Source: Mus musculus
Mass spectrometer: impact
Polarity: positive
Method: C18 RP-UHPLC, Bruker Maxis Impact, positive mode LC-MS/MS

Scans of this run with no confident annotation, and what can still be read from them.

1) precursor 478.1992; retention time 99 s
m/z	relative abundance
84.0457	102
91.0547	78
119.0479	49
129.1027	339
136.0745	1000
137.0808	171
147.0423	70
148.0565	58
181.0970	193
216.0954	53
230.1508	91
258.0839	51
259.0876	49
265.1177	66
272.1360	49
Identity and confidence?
Fragments with one fitting formula: 91.0547 C7H7+, 84.0457 C4H6NO+.

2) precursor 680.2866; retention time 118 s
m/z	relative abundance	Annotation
136.0747	374
157.0980	89	C7H13N2O2+
185.0910	228
187.0715	54	C7H11N2O4+
224.1038	63	C10H14N3O3+
234.1080	141
313.1496	60
331.1620	1000
332.1649	210
350.1358	79
447.1876	45
494.2310	107
622.0287	309
Which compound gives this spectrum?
Best ion formula, uncertain: C29H42N7O12+. Estimated probability 0.64.

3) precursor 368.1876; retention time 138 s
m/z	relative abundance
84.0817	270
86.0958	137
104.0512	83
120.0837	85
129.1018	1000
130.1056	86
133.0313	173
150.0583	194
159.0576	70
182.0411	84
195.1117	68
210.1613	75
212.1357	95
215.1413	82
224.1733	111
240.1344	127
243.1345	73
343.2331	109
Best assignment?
Fragments with one fitting formula: 86.0958 C5H12N+, 84.0817 C5H10N+. Possible markers: 84.0817 (lysine or pipecolate immonium).

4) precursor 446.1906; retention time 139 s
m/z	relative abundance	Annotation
119.0480	76
136.0754	1000	C8H10NO+
137.0776	102
165.0529	82
182.0808	198	C9H12NO3+
192.1009	319
193.1045	92
202.0818	74	C7H12N3O4+
237.1212	190
238.1274	39
265.1169	61
283.1281	140	C13H19N2O5+
Which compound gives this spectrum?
Tentatively Tyr-Thr-Tyr, CC(O)C(NC(=O)C(N)Cc1ccc(O)cc1)C(=O)NC(Cc1ccc(O)cc1)C(=O)O or a related isomer (C22H27N3O7, [M+H]+). Class: Polypeptides. Estimated probability 0.55.
Candidates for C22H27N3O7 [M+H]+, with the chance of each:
- Tyr-Thr-Tyr, CC(O)C(NC(=O)C(N)Cc1ccc(O)cc1)C(=O)NC(Cc1ccc(O)cc1)C(=O)O 55%
- Thr-Tyr-Tyr, CC(O)C(N)C(=O)NC(Cc1ccc(O)cc1)C(=O)NC(Cc1ccc(O)cc1)C(=O)O 3%
- not listed 42%

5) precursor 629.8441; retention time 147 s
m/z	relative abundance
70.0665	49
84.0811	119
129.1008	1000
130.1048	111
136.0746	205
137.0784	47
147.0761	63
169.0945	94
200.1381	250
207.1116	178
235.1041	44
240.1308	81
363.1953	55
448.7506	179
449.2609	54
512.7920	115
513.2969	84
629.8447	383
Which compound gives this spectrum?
Fragments with one fitting formula: 147.0761 C5H11N2O3+, 84.0811 C5H10N+.

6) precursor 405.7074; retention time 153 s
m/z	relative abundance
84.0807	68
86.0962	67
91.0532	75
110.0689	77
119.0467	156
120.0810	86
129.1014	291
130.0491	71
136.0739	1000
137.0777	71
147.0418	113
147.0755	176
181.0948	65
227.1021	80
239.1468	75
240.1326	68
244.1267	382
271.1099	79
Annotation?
Fragments with one fitting formula: 86.0962 C5H12N+, 84.0807 C5H10N+.

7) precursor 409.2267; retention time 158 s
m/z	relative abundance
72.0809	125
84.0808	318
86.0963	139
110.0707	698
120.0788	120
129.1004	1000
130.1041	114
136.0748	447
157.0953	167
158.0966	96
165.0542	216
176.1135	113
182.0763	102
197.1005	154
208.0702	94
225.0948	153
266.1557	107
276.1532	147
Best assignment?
Fragments with one fitting formula: 86.0963 C5H12N+, 84.0808 C5H10N+, 72.0809 C4H10N+. Possible markers: 84.0808 (lysine or pipecolate immonium).

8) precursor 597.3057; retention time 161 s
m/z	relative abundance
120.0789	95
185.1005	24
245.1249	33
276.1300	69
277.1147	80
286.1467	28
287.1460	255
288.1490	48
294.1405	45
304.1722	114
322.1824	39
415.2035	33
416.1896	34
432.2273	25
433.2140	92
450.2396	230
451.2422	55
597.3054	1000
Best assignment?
Unknown.

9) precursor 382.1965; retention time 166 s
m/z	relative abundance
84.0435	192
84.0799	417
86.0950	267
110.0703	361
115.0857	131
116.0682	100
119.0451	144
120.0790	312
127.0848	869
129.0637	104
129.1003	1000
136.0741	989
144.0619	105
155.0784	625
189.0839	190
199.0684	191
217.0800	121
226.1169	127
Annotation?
The ion is C18H28N3O6+. This scan alone may not settle the call.

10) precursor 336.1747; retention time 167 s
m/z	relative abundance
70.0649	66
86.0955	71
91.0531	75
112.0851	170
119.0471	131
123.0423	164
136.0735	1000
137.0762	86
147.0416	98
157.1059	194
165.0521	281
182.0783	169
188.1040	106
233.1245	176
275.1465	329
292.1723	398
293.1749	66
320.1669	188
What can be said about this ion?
Fragments with one fitting formula: 86.0955 C5H12N+, 70.0649 C4H8N+.

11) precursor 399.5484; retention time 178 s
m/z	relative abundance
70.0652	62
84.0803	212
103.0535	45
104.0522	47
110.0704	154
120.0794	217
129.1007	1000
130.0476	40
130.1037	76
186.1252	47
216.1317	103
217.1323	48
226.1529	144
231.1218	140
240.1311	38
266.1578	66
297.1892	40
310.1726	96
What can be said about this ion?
Fragments with one fitting formula: 84.0803 C5H10N+, 70.0652 C4H8N+. Possible markers: 84.0803 (lysine or pipecolate immonium).

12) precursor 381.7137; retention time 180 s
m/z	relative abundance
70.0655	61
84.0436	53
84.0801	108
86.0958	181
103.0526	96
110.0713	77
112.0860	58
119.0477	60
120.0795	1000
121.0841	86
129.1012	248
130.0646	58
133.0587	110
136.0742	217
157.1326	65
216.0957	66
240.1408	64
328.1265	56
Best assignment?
Fragments with one fitting formula: 86.0958 C5H12N+, 84.0801 C5H10N+, 70.0655 C4H8N+. Possible markers: 86.0958 (leucine or isoleucine immonium).

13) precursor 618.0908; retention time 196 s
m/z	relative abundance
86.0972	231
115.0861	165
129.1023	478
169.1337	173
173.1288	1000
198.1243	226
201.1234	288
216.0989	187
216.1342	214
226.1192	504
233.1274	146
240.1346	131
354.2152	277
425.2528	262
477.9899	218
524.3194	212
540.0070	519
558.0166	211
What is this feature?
Fragments with one fitting formula: 115.0861 C5H11N2O+, 86.0972 C5H12N+. Possible markers: 86.0972 (leucine or isoleucine immonium).

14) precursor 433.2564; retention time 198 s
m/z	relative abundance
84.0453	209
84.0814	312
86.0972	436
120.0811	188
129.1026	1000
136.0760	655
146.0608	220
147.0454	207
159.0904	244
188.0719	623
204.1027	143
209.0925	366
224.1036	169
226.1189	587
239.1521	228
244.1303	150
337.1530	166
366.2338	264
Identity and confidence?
Fragments with one fitting formula: 86.0972 C5H12N+, 84.0814 C5H10N+, 84.0453 C4H6NO+. Possible markers: 86.0972 (leucine or isoleucine immonium), 84.0814 (lysine or pipecolate immonium), 84.0453 (glutamate or glutamine fragment).

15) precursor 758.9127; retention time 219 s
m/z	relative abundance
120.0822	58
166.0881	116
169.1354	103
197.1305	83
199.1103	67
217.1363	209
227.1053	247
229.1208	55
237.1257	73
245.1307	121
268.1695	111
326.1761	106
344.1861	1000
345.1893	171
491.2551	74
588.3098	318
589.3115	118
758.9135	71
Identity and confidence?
Fragments with one fitting formula: 169.1354 C9H17N2O+.
